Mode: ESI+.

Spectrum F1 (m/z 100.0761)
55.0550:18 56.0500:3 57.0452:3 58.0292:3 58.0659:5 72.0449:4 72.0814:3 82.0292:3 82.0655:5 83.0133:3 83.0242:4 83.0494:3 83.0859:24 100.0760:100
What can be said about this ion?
Precursor loses H2O to 82.0655, C2H4 to 72.0449, C2H2O to 58.0659, CH3NO to 55.0550. Ion formula C5H10NO+; adduct and structure open. Confidence 1.00. RT = 8.6 min

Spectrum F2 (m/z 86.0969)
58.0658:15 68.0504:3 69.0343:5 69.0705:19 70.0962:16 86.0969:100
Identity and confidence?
Precursor loses NH3 to 69.0705, C2H4 to 58.0658. Low-mass fragments fit 69.0705 C5H9+, 58.0658 C3H8N+. No confident formula. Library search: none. RT = 8.7 min

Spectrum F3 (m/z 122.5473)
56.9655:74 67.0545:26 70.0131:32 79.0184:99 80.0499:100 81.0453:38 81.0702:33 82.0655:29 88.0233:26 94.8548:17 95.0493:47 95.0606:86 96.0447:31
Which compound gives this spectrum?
No confident formula. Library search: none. RT = 8.7 min

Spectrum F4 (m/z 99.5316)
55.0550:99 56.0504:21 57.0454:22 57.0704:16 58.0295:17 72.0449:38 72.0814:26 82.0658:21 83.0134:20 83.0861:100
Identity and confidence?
No confident formula. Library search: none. RT = 8.6 min

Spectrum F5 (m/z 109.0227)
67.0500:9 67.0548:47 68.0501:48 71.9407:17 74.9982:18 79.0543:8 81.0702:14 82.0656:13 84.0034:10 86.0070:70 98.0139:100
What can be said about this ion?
No confident formula. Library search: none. RT = 8.7 min

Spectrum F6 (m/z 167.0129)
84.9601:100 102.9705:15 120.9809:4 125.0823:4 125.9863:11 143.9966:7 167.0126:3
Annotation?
Reads as inorganic or metal-containing ion. Confidence 0.80. RT = 8.6 min

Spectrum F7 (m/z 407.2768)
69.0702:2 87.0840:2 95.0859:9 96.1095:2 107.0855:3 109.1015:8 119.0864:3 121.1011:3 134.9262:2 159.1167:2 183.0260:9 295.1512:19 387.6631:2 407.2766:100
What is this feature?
Tentative composition C22H40NaO5+. Confidence 0.68. RT = 8.6 min

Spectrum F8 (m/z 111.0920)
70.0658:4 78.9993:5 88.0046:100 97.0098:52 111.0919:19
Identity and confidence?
Ion formula C6H11N2+; adduct and structure open. A better scan would help confirm this. Much of the strong signal is not assigned to this ion. RT = 8.6 min

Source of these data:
Acquired on: Q Exactive Plus
Run details: state: NC; material: backyard soil; extract: methanol/dichloromethane/ethyl acetate/acetonitrile 1:1:1:1; method: C18 reverse phase, positive mode, Q Exactive Plus; setting: city: Durham
Project: Universtiy of Oklahoma USA soils 2019
Repository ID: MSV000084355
